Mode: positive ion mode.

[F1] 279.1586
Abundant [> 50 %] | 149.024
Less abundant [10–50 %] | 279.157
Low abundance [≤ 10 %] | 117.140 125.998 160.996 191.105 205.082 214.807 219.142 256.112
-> Ion C16H23O4+, likely [M+H]+ of C16H22O4; structure open. This scan alone may not settle the call. Elutes at 29.7 min.
Ranked candidates for C16H22O4 [M+H]+: Dibutyl phthalate, CCCCOC(=O)c1ccccc1C(=O)OCCCC 0.27; Diisobutyl phthalate, CC(C)COC(=O)c1ccccc1C(=O)OCC(C)C 0.07; Octyl hydrogen phthalate, CCCCCCCCOC(=O)c1ccccc1C(=O)O 0.06; MEHP, CCCCC(CC)COC(=O)c1ccccc1C(=O)O 0.06; something else 0.54

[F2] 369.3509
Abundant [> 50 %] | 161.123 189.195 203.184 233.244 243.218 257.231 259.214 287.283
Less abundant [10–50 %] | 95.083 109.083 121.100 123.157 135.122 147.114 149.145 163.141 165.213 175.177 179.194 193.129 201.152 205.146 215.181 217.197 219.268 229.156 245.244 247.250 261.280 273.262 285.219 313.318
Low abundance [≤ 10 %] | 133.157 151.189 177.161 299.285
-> Composition C27H45+; not identified further. This scan alone may not settle the call. Much of the strong signal is not assigned to this ion. Elutes at 29.6 min.

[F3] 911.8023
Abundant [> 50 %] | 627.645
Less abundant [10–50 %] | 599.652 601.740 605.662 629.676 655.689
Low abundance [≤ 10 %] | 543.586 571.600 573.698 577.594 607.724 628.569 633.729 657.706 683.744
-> Composition C57H108NaO6+; not identified further. This scan alone may not settle the call. Elutes at 29.6 min.

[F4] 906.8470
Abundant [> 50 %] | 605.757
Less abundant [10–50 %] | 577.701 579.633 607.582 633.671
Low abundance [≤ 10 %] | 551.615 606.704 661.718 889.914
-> Best ion formula, uncertain: C57H112NO6+. Elutes at 29.4 min.

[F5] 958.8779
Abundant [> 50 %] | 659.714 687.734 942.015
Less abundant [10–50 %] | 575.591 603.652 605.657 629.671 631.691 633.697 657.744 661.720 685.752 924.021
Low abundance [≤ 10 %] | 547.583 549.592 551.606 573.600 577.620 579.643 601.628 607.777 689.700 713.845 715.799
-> Fragments: 661.720 C46H93O+, 547.583 C38H75O+. Best ion formula, uncertain: C61H116NO6+. Elutes at 29.6 min.

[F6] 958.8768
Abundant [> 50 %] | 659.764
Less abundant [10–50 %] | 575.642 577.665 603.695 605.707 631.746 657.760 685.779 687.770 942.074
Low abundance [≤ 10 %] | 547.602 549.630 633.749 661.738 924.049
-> Best ion formula, uncertain: C61H116NO6+. Elutes at 29.4 min.

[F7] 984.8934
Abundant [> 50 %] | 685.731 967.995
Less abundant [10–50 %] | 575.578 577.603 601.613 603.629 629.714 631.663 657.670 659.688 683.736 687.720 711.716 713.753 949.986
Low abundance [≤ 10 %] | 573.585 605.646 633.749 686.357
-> Peaks explained: 713.753 C50H97O+, 575.578 C39H75O2+. Best ion formula, uncertain: C63H118NO6+. Elutes at 29.5 min.

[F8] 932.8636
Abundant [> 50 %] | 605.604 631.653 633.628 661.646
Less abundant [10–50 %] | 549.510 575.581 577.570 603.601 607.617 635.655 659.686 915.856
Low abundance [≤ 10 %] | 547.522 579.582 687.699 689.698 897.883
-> Best ion formula, uncertain: C59H114NO6+. Elutes at 29.7 min.

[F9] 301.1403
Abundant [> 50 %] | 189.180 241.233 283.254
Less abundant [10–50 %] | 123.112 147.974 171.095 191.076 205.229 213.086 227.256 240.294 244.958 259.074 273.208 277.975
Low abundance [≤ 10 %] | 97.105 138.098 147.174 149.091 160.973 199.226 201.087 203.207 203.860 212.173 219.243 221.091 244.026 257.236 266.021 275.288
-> Best ion formula, uncertain: C16H22NaO4+. This scan alone may not settle the call. Much of the strong signal is not assigned to this ion. Elutes at 29.5 min.

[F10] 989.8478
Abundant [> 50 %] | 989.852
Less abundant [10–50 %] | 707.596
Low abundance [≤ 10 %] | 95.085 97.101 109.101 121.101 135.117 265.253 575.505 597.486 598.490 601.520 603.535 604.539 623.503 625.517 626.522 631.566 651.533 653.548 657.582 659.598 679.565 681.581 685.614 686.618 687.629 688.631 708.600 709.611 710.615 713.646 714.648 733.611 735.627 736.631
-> Ion C63H114NaO6+, likely [M+Na]+ of C63H114O6; structure open. Likely class: Glycerolipids. Elutes at 29.4 min.

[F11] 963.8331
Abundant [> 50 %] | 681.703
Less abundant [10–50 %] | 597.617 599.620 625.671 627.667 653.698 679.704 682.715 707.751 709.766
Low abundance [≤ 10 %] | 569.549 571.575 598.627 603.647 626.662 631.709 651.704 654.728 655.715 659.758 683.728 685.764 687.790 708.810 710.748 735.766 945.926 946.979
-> Best ion formula, uncertain: C61H112NaO6+. This scan alone may not settle the call. Elutes at 29.5 min.

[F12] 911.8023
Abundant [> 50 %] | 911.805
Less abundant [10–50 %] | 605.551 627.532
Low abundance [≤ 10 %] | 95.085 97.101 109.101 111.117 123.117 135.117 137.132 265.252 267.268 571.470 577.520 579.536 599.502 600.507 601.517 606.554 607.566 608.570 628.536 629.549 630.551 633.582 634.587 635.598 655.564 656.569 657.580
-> Fragment formulas: 627.532 C39H72NaO4+, 607.566 C39H75O4+, 605.551 C39H73O4+. Ion C57H108NaO6+, likely [M+Na]+ of C57H108O6; structure open. Likely class: Glycerolipids. Elutes at 29.6 min.

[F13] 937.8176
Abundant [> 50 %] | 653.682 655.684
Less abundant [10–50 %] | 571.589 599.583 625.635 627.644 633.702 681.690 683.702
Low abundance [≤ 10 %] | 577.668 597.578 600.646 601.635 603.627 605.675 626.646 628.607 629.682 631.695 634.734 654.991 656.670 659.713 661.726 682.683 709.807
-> Composition C59H110NaO6+; not identified further. This scan alone may not settle the call. Elutes at 29.5 min.

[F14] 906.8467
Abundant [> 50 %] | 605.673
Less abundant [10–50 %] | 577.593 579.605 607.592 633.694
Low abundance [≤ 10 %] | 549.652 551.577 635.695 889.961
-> Composition C57H112NO6+; not identified further. This scan alone may not settle the call. Elutes at 29.6 min.

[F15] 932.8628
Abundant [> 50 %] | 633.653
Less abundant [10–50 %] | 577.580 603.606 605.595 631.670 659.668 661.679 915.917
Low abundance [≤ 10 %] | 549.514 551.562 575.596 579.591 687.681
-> Best ion formula, uncertain: C59H114NO6+. This scan alone may not settle the call. Elutes at 29.5 min.

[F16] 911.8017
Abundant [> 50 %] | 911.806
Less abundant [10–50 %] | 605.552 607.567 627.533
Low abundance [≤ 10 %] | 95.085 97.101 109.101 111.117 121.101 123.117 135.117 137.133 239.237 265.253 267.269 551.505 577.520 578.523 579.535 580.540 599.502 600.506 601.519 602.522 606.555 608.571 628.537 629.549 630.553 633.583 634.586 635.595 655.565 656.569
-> Main product ions: 655.565 C41H76NaO4+, 633.583 C41H77O4+, 627.533 C39H72NaO4+, 607.567 C39H75O4+, 605.552 C39H73O4+, 577.520 C37H69O4+. Ion C57H108NaO6+, likely [M+Na]+ of C57H108O6; structure open. Elutes at 29.5 min.

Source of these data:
Source: Homo sapiens
Mass spectrometer: LTQ Orbitrap Velos
Treatment: Ebola virus infection
Material: hepatocarcinoma cell line cells
Extract: chloroform/methanol lipid phase (MPLEx)
Method: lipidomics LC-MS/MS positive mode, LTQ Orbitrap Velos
Time: 72 h
Title: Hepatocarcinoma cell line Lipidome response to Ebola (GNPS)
Tags: omics, lipidomics, Ebola
